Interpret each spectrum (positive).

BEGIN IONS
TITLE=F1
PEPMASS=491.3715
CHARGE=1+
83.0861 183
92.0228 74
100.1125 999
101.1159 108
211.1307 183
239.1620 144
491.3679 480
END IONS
Fragments with one fitting formula: 100.1125 C6H14N+, 83.0861 C6H11+. RT = 6.5 min

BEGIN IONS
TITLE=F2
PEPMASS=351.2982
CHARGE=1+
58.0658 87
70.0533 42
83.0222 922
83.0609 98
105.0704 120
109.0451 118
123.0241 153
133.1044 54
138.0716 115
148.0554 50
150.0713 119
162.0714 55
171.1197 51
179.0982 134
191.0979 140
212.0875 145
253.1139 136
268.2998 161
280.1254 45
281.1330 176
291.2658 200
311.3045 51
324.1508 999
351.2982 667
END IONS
Fragments with one fitting formula: 105.0704 C8H9+, 83.0609 C4H7N2+. RT = 6.5 min

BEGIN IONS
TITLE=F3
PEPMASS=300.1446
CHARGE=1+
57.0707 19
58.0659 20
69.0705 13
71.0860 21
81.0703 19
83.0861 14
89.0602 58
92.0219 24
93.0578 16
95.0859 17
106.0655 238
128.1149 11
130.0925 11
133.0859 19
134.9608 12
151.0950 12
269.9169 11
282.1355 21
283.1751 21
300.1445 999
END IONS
Tentative formulas, best first: C14H22NO6+ 0.91. Top candidate: [M+H]+ of C14H21NO6. Under C14H22NO6+: main product ions: 282.1355 C14H20NO5+, 133.0859 C6H13O3+, 106.0655 C7H8N+, 95.0859 C7H11+, 89.0602 C4H9O2+, 83.0861 C6H11+, 81.0703 C6H9+, 71.0860 C5H11+, 69.0705 C5H9+, 58.0659 C3H8N+, 57.0707 C4H9+. RT = 6.5 min

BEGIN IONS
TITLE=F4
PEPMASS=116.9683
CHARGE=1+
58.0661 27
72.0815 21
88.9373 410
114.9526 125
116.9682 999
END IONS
Reads as inorganic or metal-containing ion. Confidence 0.80. RT = 6.6 min

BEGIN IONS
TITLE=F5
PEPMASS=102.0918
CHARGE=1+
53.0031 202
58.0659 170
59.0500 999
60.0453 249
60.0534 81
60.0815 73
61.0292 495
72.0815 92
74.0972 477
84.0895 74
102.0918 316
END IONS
Best ion formula, uncertain: C5H12NO+. Confidence 0.90. RT = 6.6 min.
Fragment ions: 102.0918: precursor | 74.0972: C4H12N+ (loss of CO) | 72.0815: C4H10N+ (loss of CH2O) | 60.0815: C3H10N+ (loss of C2H2O) | 60.0453: C2H6NO+ (loss of C3H6) | 59.0500: C3H7O+ (loss of C2H5N) | 58.0659: C3H8N+ (loss of C2H4O)

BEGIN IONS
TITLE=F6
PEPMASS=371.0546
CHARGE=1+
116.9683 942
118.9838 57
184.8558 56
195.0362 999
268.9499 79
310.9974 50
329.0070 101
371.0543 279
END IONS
Reads as metal adduct ion. Confidence 0.78. RT = 6.6 min

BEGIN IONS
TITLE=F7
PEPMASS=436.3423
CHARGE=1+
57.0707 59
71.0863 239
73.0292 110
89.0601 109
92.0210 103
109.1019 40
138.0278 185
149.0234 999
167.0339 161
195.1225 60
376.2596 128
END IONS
Best ion formula, uncertain: C26H46NO4+. Class: Benzene and substituted derivatives. Confidence 0.89. RT = 6.6 min.
Ranked candidates for C26H42O4 [M+NH4]+: Diisononyl phthalate, CC(C)CCCCCCOC(=O)c1ccccc1C(=O)OCCCCCCC(C)C (0.28) | Dinonyl phthalate, CCCCCCCCCOC(=O)c1ccccc1C(=O)OCCCCCCCCC (0.05) | Octyl decyl phthalate, CCCCCCCCCCOC(=O)c1ccccc1C(=O)OCCCCCCCC (0.03) | other (0.64)
Fragment ions: 167.0339: C8H7O4+ | 149.0234: C8H5O3+ | 109.1019: C8H13+ | 73.0292: C3H5O2+ | 71.0863: C5H11+ | 57.0707: C4H9+

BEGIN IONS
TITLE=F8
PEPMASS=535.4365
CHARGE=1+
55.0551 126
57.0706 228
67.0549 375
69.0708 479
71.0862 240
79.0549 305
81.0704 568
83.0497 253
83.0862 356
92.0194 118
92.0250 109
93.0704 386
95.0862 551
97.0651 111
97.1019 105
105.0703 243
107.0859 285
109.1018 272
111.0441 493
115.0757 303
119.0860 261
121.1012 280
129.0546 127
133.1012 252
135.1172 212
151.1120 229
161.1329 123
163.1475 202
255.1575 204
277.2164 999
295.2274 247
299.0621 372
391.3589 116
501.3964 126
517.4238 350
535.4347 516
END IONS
Best ion formula, uncertain: C33H59O5+. Confidence 0.51. RT = 6.6 min.
Fragment ions: 535.4347: precursor | 501.3964: C32H53O4+ (loss of CH6O) | 391.3589: C26H47O2+ | 295.2274: C18H31O3+ | 277.2164: C18H29O2+ | 161.1329: C12H17+ | 151.1120: C10H15O+ | 135.1172: C10H15+ | 133.1012: C10H13+ | 129.0546: C6H9O3+ | 121.1012: C9H13+ | 119.0860: C9H11+ | 115.0757: C6H11O2+ | 111.0441: C6H7O2+ | 109.1018: C8H13+ | 107.0859: C8H11+ | 105.0703: C8H9+ | 97.1019: C7H13+ | 97.0651: C6H9O+ | 95.0862: C7H11+ | 93.0704: C7H9+ | 83.0862: C6H11+ | 83.0497: C5H7O+ | 81.0704: C6H9+ | 79.0549: C6H7+ | 71.0862: C5H11+ | 69.0708: C5H9+ | 67.0549: C5H7+ | 57.0706: C4H9+ | 55.0551: C4H7+

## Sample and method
Source: Homo sapiens
MS platform: Q-Exactive MS
Study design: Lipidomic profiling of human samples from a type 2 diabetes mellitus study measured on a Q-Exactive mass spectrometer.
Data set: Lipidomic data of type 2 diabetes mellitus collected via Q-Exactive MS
Keywords: metabolomics
